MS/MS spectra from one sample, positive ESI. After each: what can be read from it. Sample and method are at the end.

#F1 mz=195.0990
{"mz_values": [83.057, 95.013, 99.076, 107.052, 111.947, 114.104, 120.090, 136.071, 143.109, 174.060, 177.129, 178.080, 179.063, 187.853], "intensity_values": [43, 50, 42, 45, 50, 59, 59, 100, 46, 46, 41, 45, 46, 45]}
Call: No annotation. Observed at 1.7 min.

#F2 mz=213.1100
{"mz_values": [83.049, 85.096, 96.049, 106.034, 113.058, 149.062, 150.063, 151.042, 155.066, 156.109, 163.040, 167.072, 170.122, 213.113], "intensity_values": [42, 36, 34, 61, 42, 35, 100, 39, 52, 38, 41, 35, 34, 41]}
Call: Ion formula probably C9H18NaO4+. This spectrum alone may not be enough to confirm it. Some main peaks are unassigned, so the spectrum may be mixed. Observed at 1.8 min.

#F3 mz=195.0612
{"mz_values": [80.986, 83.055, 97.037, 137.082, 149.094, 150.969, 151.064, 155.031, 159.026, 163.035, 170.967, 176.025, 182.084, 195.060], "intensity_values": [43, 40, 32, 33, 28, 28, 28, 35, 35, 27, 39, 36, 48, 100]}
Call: Mass differences fit CH4O to 163.035. Observed at 1.8 min.

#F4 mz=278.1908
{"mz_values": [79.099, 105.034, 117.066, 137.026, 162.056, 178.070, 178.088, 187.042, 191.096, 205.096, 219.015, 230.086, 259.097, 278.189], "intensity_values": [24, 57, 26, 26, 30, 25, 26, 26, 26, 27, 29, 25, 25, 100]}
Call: Ion formula probably C20H24N+. A better scan would help confirm this. Some main peaks are unassigned, so the spectrum may be mixed. Observed at 1.8 min.

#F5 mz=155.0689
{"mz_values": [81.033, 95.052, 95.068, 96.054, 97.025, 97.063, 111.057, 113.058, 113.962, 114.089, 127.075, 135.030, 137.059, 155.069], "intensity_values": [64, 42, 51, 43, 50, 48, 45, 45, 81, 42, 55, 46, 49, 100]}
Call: Mass differences fit C2H2O to 113.058. Observed at 1.8 min.

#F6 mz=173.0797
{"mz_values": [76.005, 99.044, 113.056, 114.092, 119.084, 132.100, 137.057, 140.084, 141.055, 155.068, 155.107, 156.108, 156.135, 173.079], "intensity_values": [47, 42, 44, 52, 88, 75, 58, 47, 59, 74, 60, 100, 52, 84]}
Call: Mass differences fit H2O to 155.068, 2 H2O to 137.057. Small ions: 141.055 C7H9O3+, 99.044 C5H7O2+. Observed at 1.9 min.

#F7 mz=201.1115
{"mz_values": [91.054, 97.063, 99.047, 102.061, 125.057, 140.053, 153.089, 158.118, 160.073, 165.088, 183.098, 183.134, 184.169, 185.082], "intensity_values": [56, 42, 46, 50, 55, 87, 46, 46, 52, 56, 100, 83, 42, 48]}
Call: Ion formula probably C10H17O4+. A better scan would help confirm this. Some main peaks are unassigned, so the spectrum may be mixed. Observed at 1.9 min.

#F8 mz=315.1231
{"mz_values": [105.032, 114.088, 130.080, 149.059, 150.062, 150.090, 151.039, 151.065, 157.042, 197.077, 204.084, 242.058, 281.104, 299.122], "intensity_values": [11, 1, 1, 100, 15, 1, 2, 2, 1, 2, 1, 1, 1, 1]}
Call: Ion formula probably C18H19O5+. Another ion of the same compound would help confirm this. Confidence 0.68. Observed at 1.9 min.
Annotated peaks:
- 149.059 C9H9O2+ (loss of C9H10O3)

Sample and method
Source: Homo sapiens
Acquired on: maXis
Preparation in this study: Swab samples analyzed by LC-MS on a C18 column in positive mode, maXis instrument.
Material: skin swab, navel
Method: C18 column, positive mode, maXis
Project: Surferbiome London
